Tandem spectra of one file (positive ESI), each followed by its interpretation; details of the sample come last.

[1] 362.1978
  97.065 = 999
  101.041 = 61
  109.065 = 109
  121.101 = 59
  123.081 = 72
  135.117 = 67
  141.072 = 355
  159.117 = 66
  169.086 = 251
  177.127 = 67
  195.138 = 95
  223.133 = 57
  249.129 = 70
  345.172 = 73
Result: Small ions: 135.117 C10H15+, 109.065 C7H9O+, 97.065 C6H9O+. No confident formula. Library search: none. Eluted at 5.4 min.

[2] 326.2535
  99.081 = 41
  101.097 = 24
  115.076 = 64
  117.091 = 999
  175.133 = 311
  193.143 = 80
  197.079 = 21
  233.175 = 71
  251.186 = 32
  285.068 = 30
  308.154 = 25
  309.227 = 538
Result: [M+NH4]+ of C15H32O6; a weak lead is PPG (5), CC(O)COC(C)COC(C)COC(C)COC(C)CO or something close to it. Eluted at 5.4 min.
Ranked candidates for C15H32O6 [M+NH4]+: PPG (5), CC(O)COC(C)COC(C)COC(C)COC(C)CO, p=0.33 | OCCCOCCCOCCCOCCCOCCCO, p=0.22 | CC(O)COCC(C)OCC(C)OCC(C)OCC(C)O (in silico), p=0.06 | CC(O)COC(C)COCC(C)OCC(C)OCC(C)O, p=0.04 | CC(O)COCC(C)OC(C)COCC(C)OC(C)CO, p=0.03 | not listed, p=0.32
Peak formulas, by exact mass: 309.227: C15H33O6+ loss of NH3 | 233.175: C12H25O4+ loss of C3H11NO2 | 193.143: C9H21O4+ loss of C6H15NO2 | 175.133: C9H19O3+ loss of C6H17NO3 | 117.091: C6H13O2+ | 115.076: C6H11O2+ | 99.081: C6H11O+

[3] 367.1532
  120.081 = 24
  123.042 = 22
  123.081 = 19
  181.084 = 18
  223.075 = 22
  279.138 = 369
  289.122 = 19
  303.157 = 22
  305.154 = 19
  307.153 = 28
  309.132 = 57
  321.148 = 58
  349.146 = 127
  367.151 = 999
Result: Losses from the precursor: CH2O2 to 321.148. Small ions: 120.081 C8H10N+. No confident formula. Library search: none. Eluted at 5.4 min.

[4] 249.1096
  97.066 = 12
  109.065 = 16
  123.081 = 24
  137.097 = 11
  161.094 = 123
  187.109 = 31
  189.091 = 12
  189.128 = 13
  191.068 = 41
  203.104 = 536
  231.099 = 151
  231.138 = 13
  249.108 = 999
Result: Losses from the precursor: H2O to 231.099, CH2O2 to 203.104. Formula candidates: C12H18NaO4+, score 0.43; C12H16F3O2+, score 0.09. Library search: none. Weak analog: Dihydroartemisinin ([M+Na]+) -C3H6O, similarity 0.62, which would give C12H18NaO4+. Eluted at 5.4 min.

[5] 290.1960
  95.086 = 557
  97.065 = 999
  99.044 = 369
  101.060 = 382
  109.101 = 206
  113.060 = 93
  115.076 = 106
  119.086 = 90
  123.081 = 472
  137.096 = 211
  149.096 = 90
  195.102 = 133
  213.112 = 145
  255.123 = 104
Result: C14H28NO5+; most likely C14H24O5 as [M+NH4]+. No structure assigned. Eluted at 5.6 min.
Peak formulas, by exact mass: 213.112: C11H17O4+ loss of C3H11NO | 195.102: C11H15O3+ loss of C3H13NO2 | 149.096: C10H13O+ loss of C4H15NO4 | 119.086: C9H11+ loss of C5H17NO5 | 115.076: C6H11O2+ loss of C8H17NO3 | 113.060: C6H9O2+ loss of C8H19NO3 | 109.101: C8H13+ loss of C6H15NO5 | 101.060: C5H9O2+ loss of C9H19NO3 | 99.044: C5H7O2+ loss of C9H21NO3 | 97.065: C6H9O+ loss of C8H19NO4 | 95.086: C7H11+ loss of C7H17NO5

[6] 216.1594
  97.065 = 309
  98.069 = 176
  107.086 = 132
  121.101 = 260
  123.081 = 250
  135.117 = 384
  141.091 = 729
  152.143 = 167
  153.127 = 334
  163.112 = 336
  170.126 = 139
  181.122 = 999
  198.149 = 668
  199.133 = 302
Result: C11H22NO3+; most likely C11H21NO3 as [M+H]+. No structure assigned. A better scan would help confirm this. Eluted at 5.7 min.
Ranked candidates for C11H21NO3 [M+H]+: 11-amino-11-oxoundecanoic acid, NC(=O)CCCCCCCCCC(=O)O (in silico), p=0.17 | 11-amino-2-oxoundecanoic acid, NCCCCCCCCCC(=O)C(=O)O, p=0.03 | not listed, p=0.80
Peak formulas, by exact mass: 199.133: C11H19O3+ loss of NH3 | 198.149: C11H20NO2+ loss of H2O | 181.122: C11H17O2+ loss of H2O + NH3 | 163.112: C11H15O+ loss of 2 H2O + NH3 | 153.127: C10H17O+ loss of CH5NO2 | 152.143: C10H18N+ loss of CH2O2 + H2O | 141.091: C8H13O2+ loss of C3H9NO | 135.117: C10H15+ loss of CH7NO3 | 107.086: C8H11+ loss of C3H11NO3 | 97.065: C6H9O+ loss of C5H13NO2

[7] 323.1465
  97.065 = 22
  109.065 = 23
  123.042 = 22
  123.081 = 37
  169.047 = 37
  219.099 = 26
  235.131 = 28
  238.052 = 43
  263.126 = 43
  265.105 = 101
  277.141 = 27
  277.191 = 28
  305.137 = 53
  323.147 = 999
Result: C15H24NaO6+; most likely C15H24O6 as [M+Na]+. No structure assigned. Eluted at 5.7 min.
Peak formulas, by exact mass: 323.147: C15H24NaO6+ precursor | 305.137: C15H22NaO5+ loss of H2O | 277.141: C14H22NaO4+ loss of CH2O2 | 265.105: C12H18NaO5+ loss of C3H6O | 263.126: C13H20NaO4+ loss of C2H4O2 | 235.131: C12H20NaO3+ loss of C3H4O3 | 219.099: C11H16NaO3+ loss of C4H8O3 | 169.047: C6H10NaO4+ loss of C9H14O2 | 123.042: C5H8NaO2+ | 109.065: C7H9O+ | 97.065: C6H9O+

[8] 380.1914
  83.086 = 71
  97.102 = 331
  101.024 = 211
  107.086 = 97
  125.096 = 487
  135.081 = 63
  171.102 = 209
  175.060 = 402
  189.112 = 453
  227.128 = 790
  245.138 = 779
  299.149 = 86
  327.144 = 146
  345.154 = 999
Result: Ion formula probably C16H30NO9+. Eluted at 5.9 min.
Peak formulas, by exact mass: 345.154: C16H25O8+ loss of H2O + NH3 | 327.144: C16H23O7+ loss of 2 H2O + NH3 | 299.149: C15H23O6+ loss of CH7NO3 | 245.138: C12H21O5+ loss of C4H9NO4 | 227.128: C12H19O4+ loss of C4H11NO5 | 189.112: C9H17O4+ loss of C7H13NO5 | 175.060: C7H11O5+ | 171.102: C9H15O3+ | 135.081: C9H11O+ | 125.096: C8H13O+ | 107.086: C8H11+ | 101.024: C4H5O3+ | 97.102: C7H13+ | 83.086: C6H11+

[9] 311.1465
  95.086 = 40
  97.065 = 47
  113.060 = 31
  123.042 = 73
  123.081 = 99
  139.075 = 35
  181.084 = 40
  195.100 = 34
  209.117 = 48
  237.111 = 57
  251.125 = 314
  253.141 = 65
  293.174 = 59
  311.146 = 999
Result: C14H24NaO6+; most likely C14H24O6 as [M+Na]+. No structure assigned. A better scan would help confirm this. Eluted at 5.9 min.
Peak formulas, by exact mass: 311.146: C14H24NaO6+ precursor | 253.141: C12H22NaO4+ loss of C2H2O2 | 251.125: C12H20NaO4+ loss of C2H4O2 | 237.111: C11H18NaO4+ loss of C3H6O2 | 195.100: C9H16NaO3+ loss of C5H8O3 | 181.084: C8H14NaO3+ loss of C6H10O3 | 139.075: C8H11O2+ loss of C6H13NaO4 | 123.042: C5H8NaO2+ loss of C9H16O4 | 113.060: C6H9O2+ loss of C8H15NaO4 | 97.065: C6H9O+ | 95.086: C7H11+

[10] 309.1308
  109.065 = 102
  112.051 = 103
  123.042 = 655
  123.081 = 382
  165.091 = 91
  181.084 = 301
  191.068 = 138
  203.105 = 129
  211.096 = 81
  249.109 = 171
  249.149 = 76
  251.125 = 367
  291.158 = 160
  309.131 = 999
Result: C14H22NaO6+; most likely C14H22O6 as [M+Na]+. No structure assigned. Eluted at 6.1 min.
Peak formulas, by exact mass: 309.131: C14H22NaO6+ precursor | 251.125: C12H20NaO4+ loss of C2H2O2 | 211.096: C9H16NaO4+ loss of C5H6O2 | 203.105: C11H16NaO2+ loss of C3H6O4 | 191.068: C9H12NaO3+ loss of C5H10O3 | 181.084: C8H14NaO3+ loss of C6H8O3 | 165.091: C10H13O2+ loss of C4H9NaO4 | 123.042: C5H8NaO2+ loss of C9H14O4 | 109.065: C7H9O+

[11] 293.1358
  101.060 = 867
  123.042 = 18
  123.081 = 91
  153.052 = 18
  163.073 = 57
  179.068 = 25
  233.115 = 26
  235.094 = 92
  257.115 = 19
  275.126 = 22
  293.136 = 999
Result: Ion formula probably C14H22NaO5+. Eluted at 6.1 min.
Peak formulas, by exact mass: 293.136: C14H22NaO5+ precursor | 235.094: C11H16NaO4+ loss of C3H6O | 163.073: C8H12NaO2+ loss of C6H10O3 | 101.060: C5H9O2+ loss of C9H13NaO3

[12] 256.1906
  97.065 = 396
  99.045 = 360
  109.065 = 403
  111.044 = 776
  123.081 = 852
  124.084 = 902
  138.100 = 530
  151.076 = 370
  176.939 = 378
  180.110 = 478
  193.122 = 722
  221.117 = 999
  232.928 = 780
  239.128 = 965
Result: C14H26NO3+; most likely C14H22O3 as [M+NH4]+. No structure assigned. Some main peaks are unassigned, so the spectrum may be mixed. Eluted at 6.3 min.

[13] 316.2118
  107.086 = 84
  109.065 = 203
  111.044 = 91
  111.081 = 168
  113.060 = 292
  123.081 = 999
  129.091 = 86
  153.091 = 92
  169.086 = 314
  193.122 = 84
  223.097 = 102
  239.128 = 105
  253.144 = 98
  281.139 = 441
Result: C16H30NO5+; most likely C16H26O5 as [M+NH4]+. No structure assigned. Eluted at 6.3 min.
Peak formulas, by exact mass: 253.144: C14H21O4+ loss of C2H9NO | 239.128: C13H19O4+ loss of C3H11NO | 169.086: C9H13O3+ loss of C7H17NO2 | 153.091: C9H13O2+ loss of C7H17NO3 | 129.091: C7H13O2+ loss of C9H17NO3 | 113.060: C6H9O2+ | 111.081: C7H11O+ | 111.044: C6H7O2+ | 109.065: C7H9O+ | 107.086: C8H11+

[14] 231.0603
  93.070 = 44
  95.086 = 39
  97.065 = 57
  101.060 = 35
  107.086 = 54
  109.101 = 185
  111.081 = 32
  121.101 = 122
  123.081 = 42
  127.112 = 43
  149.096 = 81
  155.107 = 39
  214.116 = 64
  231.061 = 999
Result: Small ions: 101.060 C5H9O2+. No confident formula. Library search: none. Eluted at 6.4 min.

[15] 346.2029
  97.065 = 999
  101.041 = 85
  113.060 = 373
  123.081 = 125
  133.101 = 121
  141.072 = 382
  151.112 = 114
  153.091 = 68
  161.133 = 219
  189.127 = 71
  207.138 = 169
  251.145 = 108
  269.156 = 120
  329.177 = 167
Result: Losses from the precursor: NH3 to 329.177. Small ions: 161.133 C12H17+, 133.101 C10H13+, 113.060 C6H9O2+, 97.065 C6H9O+. No confident formula. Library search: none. Eluted at 6.4 min.

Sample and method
MS platform: Q Exactive
Method: positive mode
Run type: blank
Data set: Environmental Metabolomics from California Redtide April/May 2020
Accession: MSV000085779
